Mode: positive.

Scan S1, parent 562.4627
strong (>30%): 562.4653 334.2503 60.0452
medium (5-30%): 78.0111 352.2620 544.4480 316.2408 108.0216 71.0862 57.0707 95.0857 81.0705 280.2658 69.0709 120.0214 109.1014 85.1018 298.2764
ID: By mass alone: 109.1014 C8H13+, 95.0857 C7H11+, 85.1018 C6H13+, 81.0705 C6H9+, 71.0862 C5H11+, 69.0709 C5H9+, 60.0452 C2H6NO+, 57.0707 C4H9+. RT = 7.9 min

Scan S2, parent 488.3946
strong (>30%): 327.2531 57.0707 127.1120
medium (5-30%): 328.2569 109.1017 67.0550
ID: Ion formula probably C27H54NO6+. RT = 7.9 min.
Annotated peaks: m/z 57.0707 C4H9+; m/z 67.0550 C5H7+; m/z 109.1017 C8H13+; m/z 127.1120 C8H15O+; m/z 327.2531 C19H35O4+

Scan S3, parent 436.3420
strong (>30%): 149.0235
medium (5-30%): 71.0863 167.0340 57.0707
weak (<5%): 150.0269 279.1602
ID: Likely formula C26H42O4 ([M+NH4]+, ion C26H46NO4+). Class: Benzene and substituted derivatives. (p = 0.93). RT = 7.9 min.
Possible structures for C26H42O4 [M+NH4]+ (probability): Dinonyl phthalate, CCCCCCCCCOC(=O)c1ccccc1C(=O)OCCCCCCCCC, p=0.11; Octyl decyl phthalate, CCCCCCCCCCOC(=O)c1ccccc1C(=O)OCCCCCCCC, p=0.05; 1-O-heptyl 2-O-undecyl benzene-1,2-dicarboxylate, CCCCCCCCCCCOC(=O)c1ccccc1C(=O)OCCCCCCC, p=0.04; bis(2-ethylheptyl) benzene-1,2-dicarboxylate, CCCCCC(CC)COC(=O)c1ccccc1C(=O)OCC(CC)CCCCC, p=0.03; other, p=0.77
Annotated peaks: m/z 57.0707 C4H9+; m/z 71.0863 C5H11+; m/z 149.0235 C8H5O3+; m/z 167.0340 C8H7O4+; m/z 279.1602 C16H23O4+

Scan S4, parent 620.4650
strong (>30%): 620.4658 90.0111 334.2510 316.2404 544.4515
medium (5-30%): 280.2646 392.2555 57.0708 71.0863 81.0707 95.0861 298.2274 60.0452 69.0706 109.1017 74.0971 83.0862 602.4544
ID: Tentative formulas, best first: C33H67NO7P+ (score 0.88, explains 96%); C35H62N3O6+ (score 0.10, explains 100%). Top candidate: [M+H]+ of C33H66NO7P. If C33H67NO7P+: assigned ions: 602.4544 C33H65NO6P+, 544.4515 C31H63NO4P+, 392.2555 C19H39NO5P+, 334.2510 C17H37NO3P+, 280.2646 C18H34NO+, 109.1017 C8H13+, 95.0861 C7H11+, 83.0862 C6H11+, 81.0707 C6H9+, 74.0971 C4H12N+, 71.0863 C5H11+, 69.0706 C5H9+, 60.0452 C2H6NO+, 57.0708 C4H9+. RT = 8.0 min

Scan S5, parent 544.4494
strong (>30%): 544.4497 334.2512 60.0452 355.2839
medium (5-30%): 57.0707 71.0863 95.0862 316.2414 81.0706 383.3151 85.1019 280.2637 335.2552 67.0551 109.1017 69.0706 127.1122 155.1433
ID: Tentative formulas, best first: C31H63NO4P+ (score 0.86, explains 96%). Top candidate: [M+H]+ of C31H62NO4P. If C31H63NO4P+: assigned ions: 334.2512 C17H37NO3P+, 280.2637 C18H34NO+, 155.1433 C10H19O+, 127.1122 C8H15O+, 109.1017 C8H13+, 95.0862 C7H11+, 85.1019 C6H13+, 81.0706 C6H9+, 71.0863 C5H11+, 69.0706 C5H9+, 67.0551 C5H7+, 60.0452 C2H6NO+, 57.0707 C4H9+. RT = 8.0 min

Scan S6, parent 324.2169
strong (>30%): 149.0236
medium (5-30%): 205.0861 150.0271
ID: [M+NH4]+ of C18H26O4; a weak lead is 2-O-(3-methylbutyl) 1-O-pentyl benzene-1,2-dicarboxylate, CCCCCOC(=O)c1ccccc1C(=O)OCCC(C)C or something close to it. Class: Benzene and substituted derivatives. (p = 0.51). RT = 8.0 min.
Annotated peaks: m/z 149.0236 C8H5O3+

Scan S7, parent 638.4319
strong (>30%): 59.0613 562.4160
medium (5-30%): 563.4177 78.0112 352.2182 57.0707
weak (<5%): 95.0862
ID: By mass alone: 59.0613 C2H7N2+, 57.0707 C4H9+. RT = 8.0 min

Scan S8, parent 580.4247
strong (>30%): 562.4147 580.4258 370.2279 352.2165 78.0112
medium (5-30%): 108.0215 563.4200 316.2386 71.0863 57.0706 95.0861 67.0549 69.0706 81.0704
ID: Precursor loses H2O to 562.4147. By mass alone: 95.0861 C7H11+, 81.0704 C6H9+, 71.0863 C5H11+, 69.0706 C5H9+, 67.0549 C5H7+, 57.0706 C4H9+. RT = 8.1 min

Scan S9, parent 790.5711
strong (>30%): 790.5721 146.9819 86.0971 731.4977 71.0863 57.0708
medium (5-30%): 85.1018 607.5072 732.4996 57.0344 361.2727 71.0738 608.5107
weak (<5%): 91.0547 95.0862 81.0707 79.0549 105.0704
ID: A weak lead: PC O-36:4, C44H82NO7P, [M+Na]+. (p = 0.55). RT = 8.1 min.
Annotated peaks: m/z 57.0344 C3H5O+; m/z 57.0708 C4H9+; m/z 71.0863 C5H11+; m/z 79.0549 C6H7+; m/z 81.0707 C6H9+; m/z 85.1018 C6H13+; m/z 86.0971 C5H12N+; m/z 91.0547 C7H7+; m/z 95.0862 C7H11+; m/z 105.0704 C8H9+; m/z 146.9819 C2H5NaO4P+; m/z 361.2727 C21H38NaO3+; m/z 731.4977 C41H73NaO7P+ (loss of C3H9N); m/z 790.5721 C44H82NNaO7P+ precursor

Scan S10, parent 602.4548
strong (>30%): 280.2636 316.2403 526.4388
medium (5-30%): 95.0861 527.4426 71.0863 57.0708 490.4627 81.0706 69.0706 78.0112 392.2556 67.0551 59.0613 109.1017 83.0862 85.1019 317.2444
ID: By mass alone: 109.1017 C8H13+, 95.0861 C7H11+, 85.1019 C6H13+, 83.0862 C6H11+, 81.0706 C6H9+, 71.0863 C5H11+, 69.0706 C5H9+, 67.0551 C5H7+, 59.0613 C2H7N2+, 57.0708 C4H9+. RT = 8.1 min

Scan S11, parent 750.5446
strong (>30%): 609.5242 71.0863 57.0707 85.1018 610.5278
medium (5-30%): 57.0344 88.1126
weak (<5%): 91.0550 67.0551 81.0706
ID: Composition C43H77NO7P+; not identified further. Class: Glycerophospholipids. (p = 0.96). RT = 8.1 min.
Annotated peaks: m/z 57.0344 C3H5O+; m/z 57.0707 C4H9+; m/z 67.0551 C5H7+; m/z 71.0863 C5H11+; m/z 81.0706 C6H9+; m/z 85.1018 C6H13+; m/z 88.1126 C5H14N+; m/z 91.0550 C7H7+

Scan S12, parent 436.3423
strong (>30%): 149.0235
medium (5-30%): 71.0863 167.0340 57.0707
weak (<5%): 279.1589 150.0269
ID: Likely formula C26H42O4 ([M+NH4]+, ion C26H46NO4+). (p = 0.93). RT = 8.1 min.
Possible structures for C26H42O4 [M+NH4]+ (probability): Dinonyl phthalate, CCCCCCCCCOC(=O)c1ccccc1C(=O)OCCCCCCCCC, p=0.11; Octyl decyl phthalate, CCCCCCCCCCOC(=O)c1ccccc1C(=O)OCCCCCCCC, p=0.05; 1-O-heptyl 2-O-undecyl benzene-1,2-dicarboxylate, CCCCCCCCCCCOC(=O)c1ccccc1C(=O)OCCCCCCC, p=0.04; bis(2-ethylheptyl) benzene-1,2-dicarboxylate, CCCCCC(CC)COC(=O)c1ccccc1C(=O)OCC(CC)CCCCC, p=0.03; other, p=0.77
Annotated peaks: m/z 57.0707 C4H9+; m/z 71.0863 C5H11+; m/z 149.0235 C8H5O3+; m/z 167.0340 C8H7O4+; m/z 279.1589 C16H23O4+

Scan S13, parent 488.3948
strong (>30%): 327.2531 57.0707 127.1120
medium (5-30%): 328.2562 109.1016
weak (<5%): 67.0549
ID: Ion formula probably C27H54NO6+. RT = 8.1 min.
Annotated peaks: m/z 57.0707 C4H9+; m/z 67.0549 C5H7+; m/z 109.1016 C8H13+; m/z 127.1120 C8H15O+; m/z 327.2531 C19H35O4+

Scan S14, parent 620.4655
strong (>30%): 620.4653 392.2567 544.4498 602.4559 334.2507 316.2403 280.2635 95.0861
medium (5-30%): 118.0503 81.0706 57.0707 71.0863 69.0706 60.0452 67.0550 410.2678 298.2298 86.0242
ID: Tentative formulas, best first: C33H67NO7P+ (score 0.83, explains 96%); C35H62N3O6+ (score 0.14, explains 96%). Top candidate: [M+H]+ of C33H66NO7P. If C33H67NO7P+: main product ions: 602.4559 C33H65NO6P+, 544.4498 C31H63NO4P+, 410.2678 C19H41NO6P+, 392.2567 C19H39NO5P+, 334.2507 C17H37NO3P+, 280.2635 C18H34NO+, 118.0503 C4H8NO3+, 95.0861 C7H11+, 86.0242 C3H4NO2+, 81.0706 C6H9+, 71.0863 C5H11+, 69.0706 C5H9+, 67.0550 C5H7+, 60.0452 C2H6NO+, 57.0707 C4H9+. Precursor loses H2O to 602.4559. RT = 8.1 min

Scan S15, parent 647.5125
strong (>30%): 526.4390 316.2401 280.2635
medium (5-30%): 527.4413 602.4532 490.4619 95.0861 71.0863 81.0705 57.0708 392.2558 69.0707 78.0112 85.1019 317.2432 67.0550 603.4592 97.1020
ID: Tentative formulas, best first: C35H72N2O6P+ (score 0.34, explains 91%). By mass alone: 97.1020 C7H13+, 95.0861 C7H11+, 85.1019 C6H13+, 81.0705 C6H9+, 71.0863 C5H11+, 69.0707 C5H9+, 67.0550 C5H7+, 57.0708 C4H9+. RT = 8.1 min

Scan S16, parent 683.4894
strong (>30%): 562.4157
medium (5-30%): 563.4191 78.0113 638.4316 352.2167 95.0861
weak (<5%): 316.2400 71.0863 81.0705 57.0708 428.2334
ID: Ion formula probably C40H68NaO7+. This ion alone may not settle the call. (p = 0.58). RT = 8.2 min.
Annotated peaks: m/z 57.0708 C4H9+; m/z 71.0863 C5H11+; m/z 81.0705 C6H9+; m/z 95.0861 C7H11+

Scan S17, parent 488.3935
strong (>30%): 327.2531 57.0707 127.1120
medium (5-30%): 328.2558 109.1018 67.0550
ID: Ion formula probably C27H54NO6+. RT = 8.3 min.
Annotated peaks: m/z 57.0707 C4H9+; m/z 67.0550 C5H7+; m/z 109.1018 C8H13+; m/z 127.1120 C8H15O+; m/z 327.2531 C19H35O4+

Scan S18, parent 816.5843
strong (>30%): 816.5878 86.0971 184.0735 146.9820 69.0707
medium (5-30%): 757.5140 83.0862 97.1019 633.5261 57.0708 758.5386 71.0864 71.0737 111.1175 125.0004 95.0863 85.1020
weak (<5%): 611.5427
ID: Ion formula probably C46H84NNaO7P+. Class: Glycerophospholipids. (p = 0.57). RT = 8.3 min.
Annotated peaks: m/z 57.0708 C4H9+; m/z 69.0707 C5H9+; m/z 71.0864 C5H11+; m/z 83.0862 C6H11+; m/z 85.1020 C6H13+; m/z 86.0971 C5H12N+; m/z 95.0863 C7H11+; m/z 97.1019 C7H13+; m/z 111.1175 C8H15+; m/z 146.9820 C2H5NaO4P+; m/z 757.5140 C43H75NaO7P+ (loss of C3H9N); m/z 816.5878 C46H84NNaO7P+ precursor

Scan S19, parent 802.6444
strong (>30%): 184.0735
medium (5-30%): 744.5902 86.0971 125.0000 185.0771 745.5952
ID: A weak lead: SM 39:3;O3, C44H85N2O7P, [M+NH4]+. (p = 0.61). RT = 8.3 min.
Annotated peaks: m/z 86.0971 C5H12N+; m/z 125.0000 C2H6O4P+; m/z 744.5902 C42H83NO7P+ (loss of C2H6N2)

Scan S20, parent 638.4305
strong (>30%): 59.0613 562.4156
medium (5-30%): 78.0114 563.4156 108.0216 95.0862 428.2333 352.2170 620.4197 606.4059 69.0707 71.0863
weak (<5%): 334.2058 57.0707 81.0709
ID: By mass alone: 95.0862 C7H11+, 71.0863 C5H11+, 69.0707 C5H9+, 59.0613 C2H7N2+. RT = 8.4 min

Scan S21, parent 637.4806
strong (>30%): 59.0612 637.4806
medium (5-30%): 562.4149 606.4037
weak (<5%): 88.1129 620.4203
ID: Composition C39H66NaO5+; not identified further. This ion alone may not settle the call. RT = 8.4 min

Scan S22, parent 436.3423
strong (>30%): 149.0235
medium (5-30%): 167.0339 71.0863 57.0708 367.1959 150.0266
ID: Likely formula C26H42O4 ([M+NH4]+, ion C26H46NO4+). Class: Benzene and substituted derivatives. (p = 0.92). RT = 8.4 min.
Possible structures for C26H42O4 [M+NH4]+ (probability): Dinonyl phthalate, CCCCCCCCCOC(=O)c1ccccc1C(=O)OCCCCCCCCC, p=0.11; Octyl decyl phthalate, CCCCCCCCCCOC(=O)c1ccccc1C(=O)OCCCCCCCC, p=0.05; 1-O-heptyl 2-O-undecyl benzene-1,2-dicarboxylate, CCCCCCCCCCCOC(=O)c1ccccc1C(=O)OCCCCCCC, p=0.04; bis(2-ethylheptyl) benzene-1,2-dicarboxylate, CCCCCC(CC)COC(=O)c1ccccc1C(=O)OCC(CC)CCCCC, p=0.03; other, p=0.77
Annotated peaks: m/z 57.0708 C4H9+; m/z 71.0863 C5H11+; m/z 149.0235 C8H5O3+; m/z 167.0339 C8H7O4+

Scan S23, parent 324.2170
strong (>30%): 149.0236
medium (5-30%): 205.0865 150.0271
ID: [M+NH4]+ of C18H26O4; a weak lead is 2-O-(3-methylbutyl) 1-O-pentyl benzene-1,2-dicarboxylate, CCCCCOC(=O)c1ccccc1C(=O)OCCC(C)C or something close to it. Class: Benzene and substituted derivatives. (p = 0.51). RT = 8.5 min.
Annotated peaks: m/z 149.0236 C8H5O3+

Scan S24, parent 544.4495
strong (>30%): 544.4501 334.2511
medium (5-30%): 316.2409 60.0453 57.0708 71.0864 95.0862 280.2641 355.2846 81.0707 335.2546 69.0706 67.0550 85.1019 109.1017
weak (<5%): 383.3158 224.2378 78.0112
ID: Tentative formulas, best first: C31H63NO4P+ (score 0.80, explains 96%). Top candidate: [M+H]+ of C31H62NO4P. If C31H63NO4P+: fragment formulas: 334.2511 C17H37NO3P+, 280.2641 C18H34NO+, 224.2378 C15H30N+, 109.1017 C8H13+, 95.0862 C7H11+, 85.1019 C6H13+, 81.0707 C6H9+, 71.0864 C5H11+, 69.0706 C5H9+, 67.0550 C5H7+, 60.0453 C2H6NO+, 57.0708 C4H9+. RT = 8.5 min

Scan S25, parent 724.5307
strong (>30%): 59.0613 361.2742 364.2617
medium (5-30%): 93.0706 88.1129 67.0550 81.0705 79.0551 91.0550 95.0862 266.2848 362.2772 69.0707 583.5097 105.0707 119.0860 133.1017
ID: Composition C41H75NO7P+; not identified further. Class: Glycerophospholipids. (p = 0.99). RT = 8.5 min.
Annotated peaks: m/z 67.0550 C5H7+; m/z 69.0707 C5H9+; m/z 79.0551 C6H7+; m/z 81.0705 C6H9+; m/z 88.1129 C5H14N+; m/z 91.0550 C7H7+; m/z 93.0706 C7H9+; m/z 95.0862 C7H11+; m/z 105.0707 C8H9+; m/z 119.0860 C9H11+; m/z 133.1017 C10H13+; m/z 266.2848 C18H36N+; m/z 361.2742 C23H37O3+; m/z 364.2617 C18H39NO4P+; m/z 583.5097 C39H67O3+

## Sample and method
Species: Homo sapiens
Preparation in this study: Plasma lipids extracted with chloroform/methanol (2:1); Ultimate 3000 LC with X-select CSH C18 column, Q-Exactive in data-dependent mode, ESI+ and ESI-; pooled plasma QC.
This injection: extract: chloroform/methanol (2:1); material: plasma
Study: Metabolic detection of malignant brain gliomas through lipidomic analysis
